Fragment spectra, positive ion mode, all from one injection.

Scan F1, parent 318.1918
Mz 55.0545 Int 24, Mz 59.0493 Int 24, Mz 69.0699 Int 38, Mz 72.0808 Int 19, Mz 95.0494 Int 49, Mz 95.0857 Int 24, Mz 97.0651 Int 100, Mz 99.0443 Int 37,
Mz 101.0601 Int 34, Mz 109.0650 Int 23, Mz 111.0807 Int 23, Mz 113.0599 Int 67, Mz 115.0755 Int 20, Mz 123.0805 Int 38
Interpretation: C15H28NO6+; most likely C15H24O6 as [M+NH4]+. No structure assigned. (p = 0.86). Retention time: 371 s.
Fragment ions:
  m/z 123.0805 C8H11O+
  m/z 115.0755 C6H11O2+
  m/z 113.0599 C6H9O2+
  m/z 111.0807 C7H11O+
  m/z 109.0650 C7H9O+
  m/z 101.0601 C5H9O2+
  m/z 99.0443 C5H7O2+
  m/z 97.0651 C6H9O+
  m/z 95.0857 C7H11+
  m/z 95.0494 C6H7O+
  m/z 69.0699 C5H9+
  m/z 59.0493 C3H7O+
  m/z 55.0545 C4H7+

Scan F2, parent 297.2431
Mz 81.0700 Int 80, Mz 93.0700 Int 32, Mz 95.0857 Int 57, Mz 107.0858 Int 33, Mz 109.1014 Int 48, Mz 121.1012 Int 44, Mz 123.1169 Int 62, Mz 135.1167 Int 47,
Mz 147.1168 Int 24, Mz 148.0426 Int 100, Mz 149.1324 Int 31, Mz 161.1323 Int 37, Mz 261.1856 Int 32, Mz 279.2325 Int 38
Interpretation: Ion formula C18H33O3+; adduct and structure open. (p = 1.00). Retention time: 339 s.
Fragment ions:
  m/z 279.2325 C18H31O2+ (loss of H2O)
  m/z 161.1323 C12H17+
  m/z 149.1324 C11H17+
  m/z 147.1168 C11H15+
  m/z 135.1167 C10H15+
  m/z 123.1169 C9H15+
  m/z 121.1012 C9H13+
  m/z 109.1014 C8H13+
  m/z 107.0858 C8H11+
  m/z 95.0857 C7H11+
  m/z 93.0700 C7H9+
  m/z 81.0700 C6H9+

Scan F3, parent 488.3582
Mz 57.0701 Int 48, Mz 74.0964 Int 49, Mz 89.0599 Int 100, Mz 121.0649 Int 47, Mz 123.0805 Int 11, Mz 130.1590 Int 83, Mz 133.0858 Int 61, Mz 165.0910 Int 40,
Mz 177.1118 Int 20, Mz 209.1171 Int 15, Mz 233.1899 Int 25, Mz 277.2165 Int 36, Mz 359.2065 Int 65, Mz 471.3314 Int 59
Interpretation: Best ion formula, uncertain: C26H50NO7+. (p = 0.90). Retention time: 336 s.
Fragment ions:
  m/z 471.3314 C26H47O7+ (loss of NH3)
  m/z 359.2065 C18H31O7+
  m/z 233.1899 C16H25O+
  m/z 209.1171 C12H17O3+
  m/z 165.0910 C10H13O2+
  m/z 123.0805 C8H11O+
  m/z 121.0649 C8H9O+
  m/z 57.0701 C4H9+

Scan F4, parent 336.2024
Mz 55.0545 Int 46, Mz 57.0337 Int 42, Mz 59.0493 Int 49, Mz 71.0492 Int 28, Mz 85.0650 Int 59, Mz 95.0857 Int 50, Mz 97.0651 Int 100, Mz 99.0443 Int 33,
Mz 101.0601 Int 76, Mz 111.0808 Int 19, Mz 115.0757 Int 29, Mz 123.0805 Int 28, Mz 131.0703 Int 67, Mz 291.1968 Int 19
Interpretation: C15H30NO7+; most likely C15H26O7 as [M+NH4]+. No structure assigned. (p = 0.84). Retention time: 327 s.
Fragment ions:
  m/z 131.0703 C6H11O3+
  m/z 123.0805 C8H11O+
  m/z 115.0757 C6H11O2+
  m/z 111.0808 C7H11O+
  m/z 101.0601 C5H9O2+
  m/z 99.0443 C5H7O2+
  m/z 97.0651 C6H9O+
  m/z 95.0857 C7H11+
  m/z 85.0650 C5H9O+
  m/z 71.0492 C4H7O+
  m/z 59.0493 C3H7O+
  m/z 57.0337 C3H5O+
  m/z 55.0545 C4H7+

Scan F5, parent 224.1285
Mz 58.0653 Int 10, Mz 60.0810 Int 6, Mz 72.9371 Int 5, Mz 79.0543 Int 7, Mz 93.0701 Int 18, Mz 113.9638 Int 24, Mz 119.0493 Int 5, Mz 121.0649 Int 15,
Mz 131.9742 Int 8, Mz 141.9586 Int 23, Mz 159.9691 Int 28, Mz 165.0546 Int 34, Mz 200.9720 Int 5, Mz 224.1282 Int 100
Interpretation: Ion formula C12H18NO3+; adduct and structure open. Retention time: 294 s.

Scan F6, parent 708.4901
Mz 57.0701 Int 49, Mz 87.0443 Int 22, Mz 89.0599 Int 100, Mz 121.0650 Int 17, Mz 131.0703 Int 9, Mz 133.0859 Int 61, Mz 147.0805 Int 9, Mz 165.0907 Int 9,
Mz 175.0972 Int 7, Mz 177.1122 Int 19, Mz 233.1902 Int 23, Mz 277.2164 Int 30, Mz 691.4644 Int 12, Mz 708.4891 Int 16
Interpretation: Tentatively Octoxynol-11, CC(C)(C)CC(C)(C)c1ccc(OCCOCCOCCOCCOCCOCCOCCOCCOCCOCCOCCO)cc1 (C36H66O12, [M+NH4]+). (p = 0.65). Retention time: 369 s.
Fragment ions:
  m/z 708.4891 C36H70NO12+ precursor
  m/z 691.4644 C36H67O12+ (loss of NH3)
  m/z 277.2164 C18H29O2+
  m/z 233.1902 C16H25O+
  m/z 177.1122 C8H17O4+
  m/z 175.0972 C8H15O4+
  m/z 165.0907 C10H13O2+
  m/z 147.0805 C10H11O+
  m/z 133.0859 C6H13O3+
  m/z 131.0703 C6H11O3+
  m/z 121.0650 C8H9O+
  m/z 89.0599 C4H9O2+
  m/z 87.0443 C4H7O2+
  m/z 57.0701 C4H9+
Possible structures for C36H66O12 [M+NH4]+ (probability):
  Octoxynol-11, CC(C)(C)CC(C)(C)c1ccc(OCCOCCOCCOCCOCCOCCOCCOCCOCCOCCOCCO)cc1 65%
  CCCCCCCCc1ccc(OCCOCCOCCOCCOCCOCCOCCOCCOCCOCCOCCO)cc1 3%
  none of these 32%

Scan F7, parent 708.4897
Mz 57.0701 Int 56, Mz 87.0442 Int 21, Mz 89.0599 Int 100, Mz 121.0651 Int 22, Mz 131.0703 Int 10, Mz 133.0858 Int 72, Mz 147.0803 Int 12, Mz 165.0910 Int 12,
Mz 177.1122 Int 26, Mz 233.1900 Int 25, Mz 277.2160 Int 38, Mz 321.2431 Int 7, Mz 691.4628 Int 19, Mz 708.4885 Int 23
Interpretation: Tentatively Octoxynol-11, CC(C)(C)CC(C)(C)c1ccc(OCCOCCOCCOCCOCCOCCOCCOCCOCCOCCOCCO)cc1 (C36H66O12, [M+NH4]+). (p = 0.65). Retention time: 341 s.
Fragment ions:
  m/z 708.4885 C36H70NO12+ precursor
  m/z 691.4628 C36H67O12+ (loss of NH3)
  m/z 321.2431 C20H33O3+
  m/z 277.2160 C18H29O2+
  m/z 233.1900 C16H25O+
  m/z 177.1122 C8H17O4+
  m/z 165.0910 C10H13O2+
  m/z 147.0803 C10H11O+
  m/z 133.0858 C6H13O3+
  m/z 131.0703 C6H11O3+
  m/z 121.0651 C8H9O+
  m/z 89.0599 C4H9O2+
  m/z 87.0442 C4H7O2+
  m/z 57.0701 C4H9+
Possible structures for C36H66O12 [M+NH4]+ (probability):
  Octoxynol-11, CC(C)(C)CC(C)(C)c1ccc(OCCOCCOCCOCCOCCOCCOCCOCCOCCOCCOCCO)cc1 65%
  CCCCCCCCc1ccc(OCCOCCOCCOCCOCCOCCOCCOCCOCCOCCOCCO)cc1 3%
  none of these 32%

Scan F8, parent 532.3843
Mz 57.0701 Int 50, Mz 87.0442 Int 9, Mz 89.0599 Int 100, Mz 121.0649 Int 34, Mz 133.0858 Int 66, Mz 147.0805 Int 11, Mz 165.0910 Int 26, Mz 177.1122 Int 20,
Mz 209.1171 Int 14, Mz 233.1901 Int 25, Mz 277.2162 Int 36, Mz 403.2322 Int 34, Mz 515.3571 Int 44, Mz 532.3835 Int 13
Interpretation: Tentatively CC(C)(C)CC(C)(C)c1ccc(OCCOCCOCCOCCOCCOCCOCCO)cc1 (C28H50O8, [M+NH4]+). (p = 0.67). Retention time: 344 s.
Fragment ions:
  m/z 532.3835 C28H54NO8+ precursor
  m/z 515.3571 C28H51O8+ (loss of NH3)
  m/z 403.2322 C20H35O8+
  m/z 277.2162 C18H29O2+
  m/z 233.1901 C16H25O+
  m/z 209.1171 C12H17O3+
  m/z 165.0910 C10H13O2+
  m/z 147.0805 C10H11O+
  m/z 121.0649 C8H9O+
  m/z 87.0442 C4H7O2+
  m/z 57.0701 C4H9+
Possible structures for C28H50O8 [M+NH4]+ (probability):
  CC(C)(C)CC(C)(C)c1ccc(OCCOCCOCCOCCOCCOCCOCCO)cc1 67%
  none of these 33%

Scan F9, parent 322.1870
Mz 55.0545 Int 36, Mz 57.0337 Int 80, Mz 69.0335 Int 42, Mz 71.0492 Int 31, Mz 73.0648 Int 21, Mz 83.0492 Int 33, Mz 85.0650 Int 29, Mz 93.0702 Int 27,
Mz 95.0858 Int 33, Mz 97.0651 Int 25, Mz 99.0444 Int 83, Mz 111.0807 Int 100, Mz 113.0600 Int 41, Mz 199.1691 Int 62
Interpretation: C14H28NO7+; most likely C14H24O7 as [M+NH4]+. No structure assigned. (p = 0.79). Retention time: 323 s.
Fragment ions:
  m/z 199.1691 C12H23O2+
  m/z 113.0600 C6H9O2+
  m/z 111.0807 C7H11O+
  m/z 99.0444 C5H7O2+
  m/z 97.0651 C6H9O+
  m/z 95.0858 C7H11+
  m/z 93.0702 C7H9+
  m/z 85.0650 C5H9O+
  m/z 83.0492 C5H7O+
  m/z 73.0648 C4H9O+
  m/z 71.0492 C4H7O+
  m/z 69.0335 C4H5O+
  m/z 57.0337 C3H5O+
  m/z 55.0545 C4H7+

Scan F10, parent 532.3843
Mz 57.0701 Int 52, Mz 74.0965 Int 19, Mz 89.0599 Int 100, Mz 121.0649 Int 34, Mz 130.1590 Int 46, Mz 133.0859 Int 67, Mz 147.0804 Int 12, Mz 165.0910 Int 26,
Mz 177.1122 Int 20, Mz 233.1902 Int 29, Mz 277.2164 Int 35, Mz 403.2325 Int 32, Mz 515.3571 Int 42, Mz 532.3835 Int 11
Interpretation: Best ion formula, uncertain: C28H54NO8+. (p = 0.83). Retention time: 369 s.
Fragment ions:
  m/z 532.3835 C28H54NO8+ precursor
  m/z 515.3571 C28H51O8+ (loss of NH3)
  m/z 403.2325 C20H35O8+
  m/z 277.2164 C18H29O2+
  m/z 233.1902 C16H25O+
  m/z 165.0910 C10H13O2+
  m/z 147.0804 C10H11O+
  m/z 121.0649 C8H9O+
  m/z 57.0701 C4H9+

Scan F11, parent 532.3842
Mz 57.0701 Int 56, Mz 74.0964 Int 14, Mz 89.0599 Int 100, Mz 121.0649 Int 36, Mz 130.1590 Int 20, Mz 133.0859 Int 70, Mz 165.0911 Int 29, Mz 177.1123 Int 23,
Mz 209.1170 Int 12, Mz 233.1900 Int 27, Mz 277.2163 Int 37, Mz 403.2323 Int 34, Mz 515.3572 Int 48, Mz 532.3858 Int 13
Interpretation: Best ion formula, uncertain: C28H54NO8+. (p = 0.83). Retention time: 357 s.
Fragment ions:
  m/z 532.3858 C28H54NO8+ precursor
  m/z 515.3572 C28H51O8+ (loss of NH3)
  m/z 403.2323 C20H35O8+
  m/z 277.2163 C18H29O2+
  m/z 233.1900 C16H25O+
  m/z 209.1170 C12H17O3+
  m/z 165.0911 C10H13O2+
  m/z 121.0649 C8H9O+
  m/z 57.0701 C4H9+

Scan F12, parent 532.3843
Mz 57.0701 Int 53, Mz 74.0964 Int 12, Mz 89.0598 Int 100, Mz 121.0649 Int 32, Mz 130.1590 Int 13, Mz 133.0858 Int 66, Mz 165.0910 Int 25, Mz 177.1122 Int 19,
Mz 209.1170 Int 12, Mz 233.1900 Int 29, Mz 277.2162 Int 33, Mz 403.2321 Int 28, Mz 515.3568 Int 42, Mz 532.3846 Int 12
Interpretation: Tentatively CC(C)(C)CC(C)(C)c1ccc(OCCOCCOCCOCCOCCOCCOCCO)cc1 (C28H50O8, [M+NH4]+). (p = 0.66). Retention time: 363 s.
Fragment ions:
  m/z 532.3846 C28H54NO8+ precursor
  m/z 515.3568 C28H51O8+ (loss of NH3)
  m/z 403.2321 C20H35O8+
  m/z 277.2162 C18H29O2+
  m/z 233.1900 C16H25O+
  m/z 209.1170 C12H17O3+
  m/z 165.0910 C10H13O2+
  m/z 121.0649 C8H9O+
  m/z 57.0701 C4H9+
Possible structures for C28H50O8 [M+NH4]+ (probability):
  CC(C)(C)CC(C)(C)c1ccc(OCCOCCOCCOCCOCCOCCOCCO)cc1 66%
  none of these 34%

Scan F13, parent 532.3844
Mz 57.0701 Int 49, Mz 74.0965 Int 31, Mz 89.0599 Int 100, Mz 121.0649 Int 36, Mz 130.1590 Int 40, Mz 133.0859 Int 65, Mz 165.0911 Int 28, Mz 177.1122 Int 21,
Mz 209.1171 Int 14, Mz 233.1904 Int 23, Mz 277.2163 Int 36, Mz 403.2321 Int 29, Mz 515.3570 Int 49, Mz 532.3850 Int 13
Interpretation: Best ion formula, uncertain: C28H54NO8+. (p = 0.83). Retention time: 338 s.
Fragment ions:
  m/z 532.3850 C28H54NO8+ precursor
  m/z 515.3570 C28H51O8+ (loss of NH3)
  m/z 403.2321 C20H35O8+
  m/z 277.2163 C18H29O2+
  m/z 233.1904 C16H25O+
  m/z 209.1171 C12H17O3+
  m/z 165.0911 C10H13O2+
  m/z 121.0649 C8H9O+
  m/z 57.0701 C4H9+

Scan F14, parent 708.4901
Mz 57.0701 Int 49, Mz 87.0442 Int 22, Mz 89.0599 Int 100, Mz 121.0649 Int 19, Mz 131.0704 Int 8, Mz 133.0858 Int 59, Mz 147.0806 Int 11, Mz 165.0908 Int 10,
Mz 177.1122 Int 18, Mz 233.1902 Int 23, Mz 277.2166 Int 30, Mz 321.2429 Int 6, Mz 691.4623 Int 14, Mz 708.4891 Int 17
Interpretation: Tentatively Octoxynol-11, CC(C)(C)CC(C)(C)c1ccc(OCCOCCOCCOCCOCCOCCOCCOCCOCCOCCOCCO)cc1 (C36H66O12, [M+NH4]+). (p = 0.65). Retention time: 363 s.
Fragment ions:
  m/z 708.4891 C36H70NO12+ precursor
  m/z 691.4623 C36H67O12+ (loss of NH3)
  m/z 321.2429 C20H33O3+
  m/z 277.2166 C18H29O2+
  m/z 233.1902 C16H25O+
  m/z 177.1122 C8H17O4+
  m/z 165.0908 C10H13O2+
  m/z 147.0806 C10H11O+
  m/z 133.0858 C6H13O3+
  m/z 131.0704 C6H11O3+
  m/z 121.0649 C8H9O+
  m/z 89.0599 C4H9O2+
  m/z 87.0442 C4H7O2+
  m/z 57.0701 C4H9+
Possible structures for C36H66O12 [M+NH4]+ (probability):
  Octoxynol-11, CC(C)(C)CC(C)(C)c1ccc(OCCOCCOCCOCCOCCOCCOCCOCCOCCOCCOCCO)cc1 65%
  CCCCCCCCc1ccc(OCCOCCOCCOCCOCCOCCOCCOCCOCCOCCOCCO)cc1 3%
  none of these 32%

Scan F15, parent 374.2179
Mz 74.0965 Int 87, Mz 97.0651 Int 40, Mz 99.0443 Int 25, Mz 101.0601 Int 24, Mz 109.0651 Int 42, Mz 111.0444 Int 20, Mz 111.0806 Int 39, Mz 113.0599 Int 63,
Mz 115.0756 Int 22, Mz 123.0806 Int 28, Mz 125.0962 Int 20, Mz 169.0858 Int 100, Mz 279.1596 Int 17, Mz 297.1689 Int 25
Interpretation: Best ion formula, uncertain: C18H32NO7+. (p = 0.80). Retention time: 303 s.
Fragment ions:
  m/z 297.1689 C16H25O5+ (loss of C2H7NO2)
  m/z 279.1596 C16H23O4+ (loss of C2H9NO3)
  m/z 169.0858 C9H13O3+
  m/z 125.0962 C8H13O+
  m/z 123.0806 C8H11O+
  m/z 115.0756 C6H11O2+
  m/z 113.0599 C6H9O2+
  m/z 111.0806 C7H11O+
  m/z 111.0444 C6H7O2+
  m/z 109.0651 C7H9O+
  m/z 101.0601 C5H9O2+
  m/z 99.0443 C5H7O2+
  m/z 97.0651 C6H9O+

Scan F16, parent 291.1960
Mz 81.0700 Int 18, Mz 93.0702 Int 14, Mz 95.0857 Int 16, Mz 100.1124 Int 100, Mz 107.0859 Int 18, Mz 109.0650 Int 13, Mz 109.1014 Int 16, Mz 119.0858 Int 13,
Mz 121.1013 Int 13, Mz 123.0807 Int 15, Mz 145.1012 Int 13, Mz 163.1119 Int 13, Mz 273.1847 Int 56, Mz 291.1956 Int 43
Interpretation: Ion formula C18H27O3+; adduct and structure open. (p = 0.99). Retention time: 345 s.
Fragment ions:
  m/z 291.1956 C18H27O3+ precursor
  m/z 273.1847 C18H25O2+ (loss of H2O)
  m/z 163.1119 C11H15O+
  m/z 145.1012 C11H13+
  m/z 123.0807 C8H11O+
  m/z 121.1013 C9H13+
  m/z 119.0858 C9H11+
  m/z 109.1014 C8H13+
  m/z 109.0650 C7H9O+
  m/z 107.0859 C8H11+
  m/z 95.0857 C7H11+
  m/z 93.0702 C7H9+
  m/z 81.0700 C6H9+
Possible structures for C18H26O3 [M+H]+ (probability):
  15,16-bisnor-13-oxo-8(17),11Elabdadien-19-oic acid, C=C1CCC2C(C)(C(=O)O)CCCC2(C)C1C=CC(C)=O 19%
  CC(=O)C=CC=C(C)C1C=C2C(C)(C)CCCC2(C)OO1 4%
  none of these 77%

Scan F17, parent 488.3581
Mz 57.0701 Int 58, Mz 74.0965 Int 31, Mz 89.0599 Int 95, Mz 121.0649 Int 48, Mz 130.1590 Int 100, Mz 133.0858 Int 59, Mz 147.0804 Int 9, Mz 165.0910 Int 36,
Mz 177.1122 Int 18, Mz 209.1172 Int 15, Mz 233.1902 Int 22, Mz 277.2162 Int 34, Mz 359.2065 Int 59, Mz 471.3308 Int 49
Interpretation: Best ion formula, uncertain: C26H50NO7+. (p = 0.90). Retention time: 342 s.
Fragment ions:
  m/z 471.3308 C26H47O7+ (loss of NH3)
  m/z 359.2065 C18H31O7+
  m/z 233.1902 C16H25O+
  m/z 209.1172 C12H17O3+
  m/z 165.0910 C10H13O2+
  m/z 147.0804 C10H11O+
  m/z 121.0649 C8H9O+
  m/z 57.0701 C4H9+

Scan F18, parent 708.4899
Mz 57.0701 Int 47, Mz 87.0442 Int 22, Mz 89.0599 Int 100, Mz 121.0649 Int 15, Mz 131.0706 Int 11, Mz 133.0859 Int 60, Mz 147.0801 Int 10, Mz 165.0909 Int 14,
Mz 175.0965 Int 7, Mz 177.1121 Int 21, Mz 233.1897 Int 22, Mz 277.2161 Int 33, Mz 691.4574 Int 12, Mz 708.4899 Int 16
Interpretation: Tentatively Octoxynol-11, CC(C)(C)CC(C)(C)c1ccc(OCCOCCOCCOCCOCCOCCOCCOCCOCCOCCOCCO)cc1 (C36H66O12, [M+NH4]+). (p = 0.65). Retention time: 350 s.
Fragment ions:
  m/z 708.4899 C36H70NO12+ precursor
  m/z 277.2161 C18H29O2+
  m/z 233.1897 C16H25O+
  m/z 177.1121 C8H17O4+
  m/z 175.0965 C8H15O4+
  m/z 165.0909 C10H13O2+
  m/z 147.0801 C10H11O+
  m/z 133.0859 C6H13O3+
  m/z 131.0706 C6H11O3+
  m/z 121.0649 C8H9O+
  m/z 89.0599 C4H9O2+
  m/z 87.0442 C4H7O2+
  m/z 57.0701 C4H9+
Possible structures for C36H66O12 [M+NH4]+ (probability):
  Octoxynol-11, CC(C)(C)CC(C)(C)c1ccc(OCCOCCOCCOCCOCCOCCOCCOCCOCCOCCOCCO)cc1 65%
  CCCCCCCCc1ccc(OCCOCCOCCOCCOCCOCCOCCOCCOCCOCCOCCO)cc1 3%
  none of these 32%

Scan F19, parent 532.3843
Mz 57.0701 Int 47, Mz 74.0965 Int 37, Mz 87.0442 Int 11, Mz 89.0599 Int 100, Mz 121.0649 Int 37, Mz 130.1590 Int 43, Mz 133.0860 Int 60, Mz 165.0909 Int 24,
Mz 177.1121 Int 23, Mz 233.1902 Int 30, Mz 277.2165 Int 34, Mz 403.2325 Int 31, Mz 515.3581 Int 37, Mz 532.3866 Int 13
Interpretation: Best ion formula, uncertain: C28H54NO8+. (p = 0.83). Retention time: 326 s.
Fragment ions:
  m/z 532.3866 C28H54NO8+ precursor
  m/z 515.3581 C28H51O8+ (loss of NH3)
  m/z 403.2325 C20H35O8+
  m/z 277.2165 C18H29O2+
  m/z 233.1902 C16H25O+
  m/z 165.0909 C10H13O2+
  m/z 121.0649 C8H9O+
  m/z 87.0442 C4H7O2+
  m/z 57.0701 C4H9+

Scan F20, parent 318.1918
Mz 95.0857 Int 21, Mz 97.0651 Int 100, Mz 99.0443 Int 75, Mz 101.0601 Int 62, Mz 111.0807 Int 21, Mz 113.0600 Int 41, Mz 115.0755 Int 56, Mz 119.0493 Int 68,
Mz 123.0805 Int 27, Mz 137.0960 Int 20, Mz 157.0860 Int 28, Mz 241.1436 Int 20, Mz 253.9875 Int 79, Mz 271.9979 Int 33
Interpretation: Best ion formula, uncertain: C15H28NO6+. (p = 0.56). Retention time: 293 s.
Fragment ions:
  m/z 241.1436 C13H21O4+ (loss of C2H7NO2)
  m/z 157.0860 C8H13O3+
  m/z 137.0960 C9H13O+
  m/z 123.0805 C8H11O+
  m/z 119.0493 C8H7O+
  m/z 115.0755 C6H11O2+
  m/z 113.0600 C6H9O2+
  m/z 111.0807 C7H11O+
  m/z 101.0601 C5H9O2+
  m/z 99.0443 C5H7O2+
  m/z 97.0651 C6H9O+
  m/z 95.0857 C7H11+
Possible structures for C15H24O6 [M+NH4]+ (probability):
  C=CC(C)C1(CC)OC(OC(C)=O)C(OC(C)=O)C1OC 4%
  CC=COC1C(C2COC(C)(C)O2)OC2OC(C)(C)OC21 3%
  C=CCOC1C(C2COC(C)(C)O2)OC2OC(C)(C)OC21 3%
  none of these 90%

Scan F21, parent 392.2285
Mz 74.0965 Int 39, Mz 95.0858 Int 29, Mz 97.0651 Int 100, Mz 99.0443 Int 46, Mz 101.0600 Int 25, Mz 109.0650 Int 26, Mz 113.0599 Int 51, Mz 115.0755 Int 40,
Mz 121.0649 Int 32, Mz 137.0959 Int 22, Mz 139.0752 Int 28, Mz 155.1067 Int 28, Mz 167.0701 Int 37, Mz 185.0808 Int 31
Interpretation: Best ion formula, uncertain: C18H34NO8+. (p = 0.81). Retention time: 291 s.
Fragment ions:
  m/z 185.0808 C9H13O4+
  m/z 167.0701 C9H11O3+
  m/z 155.1067 C9H15O2+
  m/z 139.0752 C8H11O2+
  m/z 137.0959 C9H13O+
  m/z 121.0649 C8H9O+
  m/z 115.0755 C6H11O2+
  m/z 113.0599 C6H9O2+
  m/z 109.0650 C7H9O+
  m/z 101.0600 C5H9O2+
  m/z 99.0443 C5H7O2+
  m/z 97.0651 C6H9O+
  m/z 95.0858 C7H11+
  m/z 74.0965 C4H12N+

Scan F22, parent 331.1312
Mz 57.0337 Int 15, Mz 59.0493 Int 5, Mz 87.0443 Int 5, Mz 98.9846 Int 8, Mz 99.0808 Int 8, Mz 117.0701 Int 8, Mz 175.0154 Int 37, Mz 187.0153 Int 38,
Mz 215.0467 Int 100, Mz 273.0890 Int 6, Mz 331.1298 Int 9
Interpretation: Best ion formula, uncertain: C15H24O6P+. (p = 0.53). Retention time: 355 s.
Fragment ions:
  m/z 331.1298 C15H24O6P+ precursor
  m/z 273.0890 C12H18O5P+ (loss of C3H6O)
  m/z 215.0467 C9H12O4P+
  m/z 187.0153 C7H8O4P+
  m/z 175.0154 C6H8O4P+
  m/z 117.0701 C9H9+
  m/z 99.0808 C6H11O+
  m/z 98.9846 H4O4P+
  m/z 87.0443 C4H7O2+
  m/z 59.0493 C3H7O+
  m/z 57.0337 C3H5O+

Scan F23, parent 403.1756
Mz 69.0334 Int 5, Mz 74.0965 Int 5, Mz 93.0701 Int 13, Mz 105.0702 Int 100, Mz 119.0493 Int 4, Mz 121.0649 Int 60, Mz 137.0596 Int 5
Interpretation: C22H27O7+; most likely C22H26O7 as [M+H]+. No structure assigned. (p = 0.81). Retention time: 292 s.
Fragment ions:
  m/z 137.0596 C8H9O2+
  m/z 121.0649 C8H9O+
  m/z 119.0493 C8H7O+
  m/z 105.0702 C8H9+
  m/z 93.0701 C7H9+
  m/z 69.0334 C4H5O+
Possible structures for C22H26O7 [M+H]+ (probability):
  Cc1ccc(C2OC3COC(c4ccc(CO)cc4)OC3C(C(O)CO)O2)cc1 (in silico) 15%
  none of these 85%

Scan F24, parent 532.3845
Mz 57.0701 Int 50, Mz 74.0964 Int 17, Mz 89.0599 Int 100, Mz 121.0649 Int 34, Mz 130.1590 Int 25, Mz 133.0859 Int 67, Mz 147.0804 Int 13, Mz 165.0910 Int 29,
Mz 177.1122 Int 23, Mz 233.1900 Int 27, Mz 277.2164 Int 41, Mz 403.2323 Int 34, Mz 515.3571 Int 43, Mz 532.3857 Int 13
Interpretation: Best ion formula, uncertain: C28H54NO8+. (p = 0.83). Retention time: 332 s.
Fragment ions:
  m/z 532.3857 C28H54NO8+ precursor
  m/z 515.3571 C28H51O8+ (loss of NH3)
  m/z 403.2323 C20H35O8+
  m/z 277.2164 C18H29O2+
  m/z 233.1900 C16H25O+
  m/z 165.0910 C10H13O2+
  m/z 147.0804 C10H11O+
  m/z 121.0649 C8H9O+
  m/z 57.0701 C4H9+

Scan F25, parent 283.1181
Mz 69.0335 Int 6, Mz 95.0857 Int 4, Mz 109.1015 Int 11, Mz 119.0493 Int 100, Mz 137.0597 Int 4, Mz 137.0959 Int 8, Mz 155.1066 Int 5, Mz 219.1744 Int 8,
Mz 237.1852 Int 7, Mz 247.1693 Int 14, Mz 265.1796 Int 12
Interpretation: C14H19O6+; most likely C14H18O6 as [M+H]+. No structure assigned. Class: Benzene and substituted derivatives. (p = 0.82). Retention time: 372 s.
Fragment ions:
  m/z 155.1066 C9H15O2+
  m/z 137.0959 C9H13O+
  m/z 137.0597 C8H9O2+
  m/z 119.0493 C8H7O+
  m/z 109.1015 C8H13+
  m/z 95.0857 C7H11+
  m/z 69.0335 C4H5O+

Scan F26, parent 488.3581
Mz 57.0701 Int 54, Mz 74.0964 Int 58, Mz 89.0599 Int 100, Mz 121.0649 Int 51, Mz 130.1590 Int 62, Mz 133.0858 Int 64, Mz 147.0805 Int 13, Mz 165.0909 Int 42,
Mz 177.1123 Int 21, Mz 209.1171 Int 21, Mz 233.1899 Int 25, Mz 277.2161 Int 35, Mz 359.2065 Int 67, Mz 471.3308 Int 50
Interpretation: Best ion formula, uncertain: C26H50NO7+. (p = 0.90). Retention time: 323 s.
Fragment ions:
  m/z 471.3308 C26H47O7+ (loss of NH3)
  m/z 359.2065 C18H31O7+
  m/z 233.1899 C16H25O+
  m/z 209.1171 C12H17O3+
  m/z 165.0909 C10H13O2+
  m/z 147.0805 C10H11O+
  m/z 121.0649 C8H9O+
  m/z 57.0701 C4H9+

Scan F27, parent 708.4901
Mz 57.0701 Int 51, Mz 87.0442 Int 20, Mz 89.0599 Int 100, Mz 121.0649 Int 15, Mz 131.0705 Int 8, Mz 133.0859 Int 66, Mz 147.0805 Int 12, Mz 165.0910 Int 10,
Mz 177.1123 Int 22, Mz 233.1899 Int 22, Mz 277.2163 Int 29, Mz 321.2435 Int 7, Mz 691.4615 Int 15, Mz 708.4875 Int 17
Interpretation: Tentatively Octoxynol-11, CC(C)(C)CC(C)(C)c1ccc(OCCOCCOCCOCCOCCOCCOCCOCCOCCOCCOCCO)cc1 (C36H66O12, [M+NH4]+). Class: Benzene and substituted derivatives. (p = 0.65). Retention time: 356 s.
Fragment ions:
  m/z 708.4875 C36H70NO12+ precursor
  m/z 691.4615 C36H67O12+ (loss of NH3)
  m/z 321.2435 C20H33O3+
  m/z 277.2163 C18H29O2+
  m/z 233.1899 C16H25O+
  m/z 177.1123 C8H17O4+
  m/z 165.0910 C10H13O2+
  m/z 147.0805 C10H11O+
  m/z 133.0859 C6H13O3+
  m/z 131.0705 C6H11O3+
  m/z 121.0649 C8H9O+
  m/z 89.0599 C4H9O2+
  m/z 87.0442 C4H7O2+
  m/z 57.0701 C4H9+
Possible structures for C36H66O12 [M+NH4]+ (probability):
  Octoxynol-11, CC(C)(C)CC(C)(C)c1ccc(OCCOCCOCCOCCOCCOCCOCCOCCOCCOCCOCCO)cc1 65%
  CCCCCCCCc1ccc(OCCOCCOCCOCCOCCOCCOCCOCCOCCOCCOCCO)cc1 3%
  none of these 32%

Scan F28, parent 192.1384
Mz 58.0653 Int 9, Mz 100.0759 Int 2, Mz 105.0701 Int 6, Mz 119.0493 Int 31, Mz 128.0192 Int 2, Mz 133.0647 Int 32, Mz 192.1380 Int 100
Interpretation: [M+H]+ of C12H17NO, probably DEET, CCN(CC)C(=O)c1cccc(C)c1. Class: Benzene and substituted derivatives. (p = 0.85). Retention time: 352 s.
Fragment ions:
  m/z 192.1380 C12H18NO+ precursor
  m/z 133.0647 C9H9O+ (loss of C3H9N)
  m/z 119.0493 C8H7O+ from *C(=O)c1cccc(C)c1
  m/z 105.0701 C8H9+ (loss of C4H9NO)
  m/z 100.0759 C5H10NO+ from *C(=O)N(CC)CC
  m/z 58.0653 C3H8N+
Possible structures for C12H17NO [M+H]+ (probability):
  DEET, CCN(CC)C(=O)c1cccc(C)c1 85%
  N,N-diethyl-4-methylbenzamide, CCN(CC)C(=O)c1ccc(C)cc1 3%
  none of these 12%

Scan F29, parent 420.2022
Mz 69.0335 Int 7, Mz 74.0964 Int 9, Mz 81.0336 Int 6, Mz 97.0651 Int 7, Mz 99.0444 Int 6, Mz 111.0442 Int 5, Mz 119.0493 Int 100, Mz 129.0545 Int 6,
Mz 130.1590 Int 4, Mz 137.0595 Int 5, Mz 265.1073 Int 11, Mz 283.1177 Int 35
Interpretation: C22H30NO7+; most likely C22H26O7 as [M+NH4]+. No structure assigned. (p = 0.84). Retention time: 352 s.
Fragment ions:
  m/z 283.1177 C14H19O6+
  m/z 265.1073 C14H17O5+
  m/z 137.0595 C8H9O2+
  m/z 129.0545 C6H9O3+
  m/z 119.0493 C8H7O+
  m/z 111.0442 C6H7O2+
  m/z 99.0444 C5H7O2+
  m/z 97.0651 C6H9O+
  m/z 81.0336 C5H5O+
  m/z 69.0335 C4H5O+

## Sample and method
Organism listed for the study: Cyanobacteria
MS platform: Q Exactive
Study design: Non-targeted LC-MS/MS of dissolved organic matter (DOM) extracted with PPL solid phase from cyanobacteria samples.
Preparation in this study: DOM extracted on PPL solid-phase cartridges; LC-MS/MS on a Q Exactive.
Material: dissolved organic matter PPL extract
Extract: PPL solid phase extraction
Dataset: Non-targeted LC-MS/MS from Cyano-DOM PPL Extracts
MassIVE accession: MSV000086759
